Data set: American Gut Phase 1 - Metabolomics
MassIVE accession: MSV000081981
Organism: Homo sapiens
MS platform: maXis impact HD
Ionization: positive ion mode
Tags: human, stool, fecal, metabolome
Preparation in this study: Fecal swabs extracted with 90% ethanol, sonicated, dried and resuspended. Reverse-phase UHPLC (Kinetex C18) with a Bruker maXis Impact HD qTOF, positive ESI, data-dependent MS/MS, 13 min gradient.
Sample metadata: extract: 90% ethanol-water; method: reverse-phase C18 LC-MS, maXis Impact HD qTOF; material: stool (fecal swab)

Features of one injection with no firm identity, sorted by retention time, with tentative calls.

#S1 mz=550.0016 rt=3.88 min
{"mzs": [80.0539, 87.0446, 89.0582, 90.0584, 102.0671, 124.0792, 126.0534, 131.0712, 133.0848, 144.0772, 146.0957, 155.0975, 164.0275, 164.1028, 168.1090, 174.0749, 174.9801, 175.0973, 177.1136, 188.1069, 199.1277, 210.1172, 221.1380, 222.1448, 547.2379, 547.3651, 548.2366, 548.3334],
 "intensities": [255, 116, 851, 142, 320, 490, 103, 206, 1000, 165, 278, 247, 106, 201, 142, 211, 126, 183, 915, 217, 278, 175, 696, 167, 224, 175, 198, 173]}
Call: Fragments with one fitting formula: 146.0957 C10H12N+, 87.0446 C4H7O2+.

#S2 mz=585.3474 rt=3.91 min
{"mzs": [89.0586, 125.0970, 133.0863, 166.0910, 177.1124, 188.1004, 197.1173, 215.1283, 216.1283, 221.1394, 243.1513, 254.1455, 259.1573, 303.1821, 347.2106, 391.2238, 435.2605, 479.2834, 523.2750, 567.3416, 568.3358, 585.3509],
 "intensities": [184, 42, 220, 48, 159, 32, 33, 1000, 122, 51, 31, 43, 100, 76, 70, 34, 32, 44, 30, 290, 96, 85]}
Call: C27H53O13+; most likely C27H52O13 as [M+H]+. No structure assigned. This scan alone may not settle the call. (p = 0.73).
Annotated peaks: 585.3509 C27H53O13+ (precursor); 479.2834 C23H43O10+; 215.1283 C11H19O4+; 177.1124 C8H17O4+; 89.0586 C4H9O2+
Structure candidates for C27H52O13 [M+H]+, most likely first: O=C(O)CCCCCCCC(=O)OCCOCCOCCOCCOCCOCCOCCOCCOCCO (in silico), p=0.07; C#CCOCCOCCOCCOCCOCCOCCOCCOCCOCCOCCOCCOCCO, p=0.05; not listed, p=0.88

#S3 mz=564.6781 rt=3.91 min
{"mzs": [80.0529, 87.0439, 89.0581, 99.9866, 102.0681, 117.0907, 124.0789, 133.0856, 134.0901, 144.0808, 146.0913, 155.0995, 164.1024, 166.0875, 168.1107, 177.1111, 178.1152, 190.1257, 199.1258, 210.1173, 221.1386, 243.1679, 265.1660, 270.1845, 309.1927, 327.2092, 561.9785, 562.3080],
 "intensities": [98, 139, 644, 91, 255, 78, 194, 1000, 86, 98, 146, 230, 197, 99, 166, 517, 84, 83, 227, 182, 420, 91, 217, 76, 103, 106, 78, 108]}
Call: Fragments with one fitting formula: 146.0913 C5H12N3O2+, 144.0808 C10H10N+, 87.0439 C4H7O2+.

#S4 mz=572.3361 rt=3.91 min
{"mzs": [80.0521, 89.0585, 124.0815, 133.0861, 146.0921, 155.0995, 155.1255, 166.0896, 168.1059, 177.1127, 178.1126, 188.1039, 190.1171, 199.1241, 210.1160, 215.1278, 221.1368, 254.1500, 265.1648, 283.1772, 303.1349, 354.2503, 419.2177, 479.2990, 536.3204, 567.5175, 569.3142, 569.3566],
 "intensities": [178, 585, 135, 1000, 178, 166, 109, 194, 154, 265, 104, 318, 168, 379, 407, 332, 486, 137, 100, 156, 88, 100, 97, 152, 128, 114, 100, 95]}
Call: [M+H]+ of C24H49N3O12; best candidate, uncertain: [N-]=[N+]=NCCOCCOCCOCCOCCOCCOCCOCCOCCOCCOCCOCCO. This scan alone may not settle the call. (p = 0.61).
Annotated peaks: 303.1349 C16H19N2O4+; 283.1772 C15H25NO4+•; 265.1648 C12H25O6+; 254.1500 C12H20N3O3+; 215.1278 C11H19O4+; 210.1160 C14H14N2+•; 190.1171 C7H16N3O3+; 177.1127 C8H17O4+; 146.0921 C5H12N3O2+
Structure candidates for C24H49N3O12 [M+H]+, most likely first: [N-]=[N+]=NCCOCCOCCOCCOCCOCCOCCOCCOCCOCCOCCOCCO, p=0.61; not listed, p=0.39

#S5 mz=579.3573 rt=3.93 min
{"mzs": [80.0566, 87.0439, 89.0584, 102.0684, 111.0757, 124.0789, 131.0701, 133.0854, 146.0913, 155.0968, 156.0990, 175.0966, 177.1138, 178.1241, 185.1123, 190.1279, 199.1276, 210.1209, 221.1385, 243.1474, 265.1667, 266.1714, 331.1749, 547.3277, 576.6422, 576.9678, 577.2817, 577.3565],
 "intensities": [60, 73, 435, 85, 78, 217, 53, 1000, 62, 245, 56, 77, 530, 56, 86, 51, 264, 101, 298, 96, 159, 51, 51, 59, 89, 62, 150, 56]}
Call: Fragments with one fitting formula: 146.0913 C5H12N3O2+, 87.0439 C4H7O2+.

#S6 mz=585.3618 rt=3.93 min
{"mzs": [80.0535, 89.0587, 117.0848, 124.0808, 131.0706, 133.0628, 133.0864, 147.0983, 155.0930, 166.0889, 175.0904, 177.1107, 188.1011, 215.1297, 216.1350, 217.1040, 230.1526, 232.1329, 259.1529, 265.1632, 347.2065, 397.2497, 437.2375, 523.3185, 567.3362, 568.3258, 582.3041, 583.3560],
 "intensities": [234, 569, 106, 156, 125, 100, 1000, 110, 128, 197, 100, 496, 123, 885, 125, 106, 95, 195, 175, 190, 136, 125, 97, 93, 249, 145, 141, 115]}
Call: Fragments with one fitting formula: 131.0706 C6H11O3+, 89.0587 C4H9O2+.

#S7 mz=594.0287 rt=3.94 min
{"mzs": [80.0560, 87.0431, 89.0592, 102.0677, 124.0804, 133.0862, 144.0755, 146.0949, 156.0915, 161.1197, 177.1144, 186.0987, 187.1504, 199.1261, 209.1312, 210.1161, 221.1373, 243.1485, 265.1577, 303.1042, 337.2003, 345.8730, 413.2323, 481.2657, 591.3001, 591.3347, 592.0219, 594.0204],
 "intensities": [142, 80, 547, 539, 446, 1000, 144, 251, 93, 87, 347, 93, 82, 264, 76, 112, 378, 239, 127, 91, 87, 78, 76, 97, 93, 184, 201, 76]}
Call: Fragments with one fitting formula: 144.0755 C5H10N3O2+, 89.0592 C4H9O2+, 87.0431 C4H7O2+.

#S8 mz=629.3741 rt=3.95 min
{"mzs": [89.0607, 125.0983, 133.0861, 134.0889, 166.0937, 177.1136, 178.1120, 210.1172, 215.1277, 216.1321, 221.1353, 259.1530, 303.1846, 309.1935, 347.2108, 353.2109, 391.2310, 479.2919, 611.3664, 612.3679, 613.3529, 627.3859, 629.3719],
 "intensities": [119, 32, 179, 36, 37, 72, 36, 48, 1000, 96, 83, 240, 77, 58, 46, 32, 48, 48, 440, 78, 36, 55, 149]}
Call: C29H57O14+; most likely C29H56O14 as [M+H]+. No structure assigned. This scan alone may not settle the call. (p = 0.75).
Annotated peaks: 629.3719 C29H57O14+ (precursor); 391.2310 C19H35O8+; 259.1530 C13H23O5+; 215.1277 C11H19O4+
Structure candidates for C29H56O14 [M+H]+, most likely first: C#CCOCCOCCOCCOCCOCCOCCOCCOCCOCCOCCOCCOCCOCCO, p=0.35; not listed, p=0.65

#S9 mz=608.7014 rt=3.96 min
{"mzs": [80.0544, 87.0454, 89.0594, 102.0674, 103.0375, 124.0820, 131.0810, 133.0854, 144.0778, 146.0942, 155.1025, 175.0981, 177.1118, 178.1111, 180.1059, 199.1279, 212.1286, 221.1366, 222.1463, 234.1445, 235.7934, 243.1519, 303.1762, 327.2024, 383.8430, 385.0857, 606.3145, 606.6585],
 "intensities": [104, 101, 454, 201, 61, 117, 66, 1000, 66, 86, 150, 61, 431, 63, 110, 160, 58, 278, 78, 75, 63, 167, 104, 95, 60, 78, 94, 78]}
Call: Fragments with one fitting formula: 131.0810 C5H11N2O2+, 89.0594 C4H9O2+.

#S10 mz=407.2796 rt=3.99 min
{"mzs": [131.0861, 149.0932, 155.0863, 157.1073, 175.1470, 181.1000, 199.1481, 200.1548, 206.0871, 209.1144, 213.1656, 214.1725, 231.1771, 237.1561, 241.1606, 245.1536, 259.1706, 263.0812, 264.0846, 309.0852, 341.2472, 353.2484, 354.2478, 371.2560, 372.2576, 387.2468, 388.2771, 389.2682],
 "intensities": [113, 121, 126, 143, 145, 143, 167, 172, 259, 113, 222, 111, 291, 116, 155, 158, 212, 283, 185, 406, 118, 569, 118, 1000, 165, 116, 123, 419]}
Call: C24H39O5+; most likely C24H38O5 as [M+H]+. No structure assigned. (p = 0.86).
Annotated peaks: 389.2682 C24H37O4+; 371.2560 C24H35O3+; 353.2484 C24H33O2+; 341.2472 C23H33O2+; 245.1536 C16H21O2+; 214.1725 C16H22+•; 200.1548 C15H20+•; 199.1481 C15H19+; 181.1000 C14H13+; 175.1470 C13H19+; 131.0861 C10H11+
Structure candidates, most likely first: CC(CCC(=O)O)C1CCC2C3C(O)C(O)C4CC(O)CCC4(C)C3CC(O)C12C as [M+H-H2O]+, p=0.05; 7-Ketodeoxycholic acid, CC(CCC(=O)O)C1CCC2C3C(=O)CC4CC(O)CCC4(C)C3CC(O)C12C as [M+H]+, p=0.04; 3alpha,9alpha-Dihydroxy-11-oxo-5beta-cholan-24-oic Acid, CC(CCC(=O)O)C1CCC2C3CCC4CC(O)CCC4(C)C3(O)C(=O)CC12C as [M+H]+, p=0.04; not listed, p=0.87

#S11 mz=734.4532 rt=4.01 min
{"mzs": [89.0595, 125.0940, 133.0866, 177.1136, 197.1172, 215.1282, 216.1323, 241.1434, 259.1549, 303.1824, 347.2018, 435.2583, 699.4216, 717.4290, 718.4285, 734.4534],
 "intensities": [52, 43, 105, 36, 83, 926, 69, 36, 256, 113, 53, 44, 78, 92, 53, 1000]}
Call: C33H68NO16+; most likely C33H64O16 as [M+NH4]+. No structure assigned. (p = 0.84).
Annotated peaks: 734.4534 C33H68NO16+ (precursor); 717.4290 C33H65O16+; 347.2018 C24H27O2+; 303.1824 C18H25NO3+•; 259.1549 C13H23O5+; 215.1282 C11H19O4+; 197.1172 C11H17O3+; 89.0595 C4H9O2+

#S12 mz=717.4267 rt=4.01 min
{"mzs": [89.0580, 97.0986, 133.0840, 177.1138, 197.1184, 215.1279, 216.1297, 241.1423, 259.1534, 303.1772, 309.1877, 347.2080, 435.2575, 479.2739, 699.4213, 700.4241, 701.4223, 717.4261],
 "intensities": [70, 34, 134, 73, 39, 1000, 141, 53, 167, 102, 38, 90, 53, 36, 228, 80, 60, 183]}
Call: Ion formula probably C33H65O16+. This scan alone may not settle the call. (p = 0.75).
Annotated peaks: 717.4261 C33H65O16+ (precursor); 435.2575 C21H39O9+; 259.1534 C13H23O5+; 241.1423 C13H21O4+; 215.1279 C11H19O4+

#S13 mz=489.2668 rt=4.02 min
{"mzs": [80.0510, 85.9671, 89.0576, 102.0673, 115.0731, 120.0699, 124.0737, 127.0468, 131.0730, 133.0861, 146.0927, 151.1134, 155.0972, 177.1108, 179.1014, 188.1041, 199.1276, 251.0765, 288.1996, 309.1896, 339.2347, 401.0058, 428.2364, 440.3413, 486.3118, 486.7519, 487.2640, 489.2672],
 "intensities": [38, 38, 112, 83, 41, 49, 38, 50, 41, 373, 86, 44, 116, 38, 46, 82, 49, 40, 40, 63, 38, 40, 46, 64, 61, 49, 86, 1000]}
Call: Ion formula probably C24H41O10+. This scan alone may not settle the call.

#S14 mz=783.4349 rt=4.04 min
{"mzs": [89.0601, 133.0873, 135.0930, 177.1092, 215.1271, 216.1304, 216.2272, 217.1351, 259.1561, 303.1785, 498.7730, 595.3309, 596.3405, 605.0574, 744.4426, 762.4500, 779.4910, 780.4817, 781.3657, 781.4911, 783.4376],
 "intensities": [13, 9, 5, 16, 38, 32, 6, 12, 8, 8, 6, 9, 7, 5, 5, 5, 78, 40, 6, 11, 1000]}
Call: Ion formula C35H68NaO17+; adduct and structure open. Another ion of the same compound would help confirm this.

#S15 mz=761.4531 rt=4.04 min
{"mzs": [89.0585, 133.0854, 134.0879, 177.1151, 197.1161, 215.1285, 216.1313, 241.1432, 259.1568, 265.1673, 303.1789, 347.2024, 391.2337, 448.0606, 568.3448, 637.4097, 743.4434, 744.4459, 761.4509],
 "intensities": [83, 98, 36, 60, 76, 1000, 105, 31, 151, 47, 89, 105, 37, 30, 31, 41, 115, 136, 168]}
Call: C35H69O17+; most likely C35H68O17 as [M+H]+. No structure assigned. This scan alone may not settle the call. (p = 0.86).
Annotated peaks: 761.4509 C35H69O17+ (precursor); 743.4434 C35H67O16+; 303.1789 C15H27O6+; 215.1285 C11H19O4+; 197.1161 C11H17O3+; 89.0585 C4H9O2+
Structure candidates for C35H68O17 [M+H]+, most likely first: O=C(O)CCCCCCCC(=O)OCCOCCOCCOCCOCCOCCOCCOCCOCCOCCOCCOCCOCCO (in silico), p=0.15; not listed, p=0.85
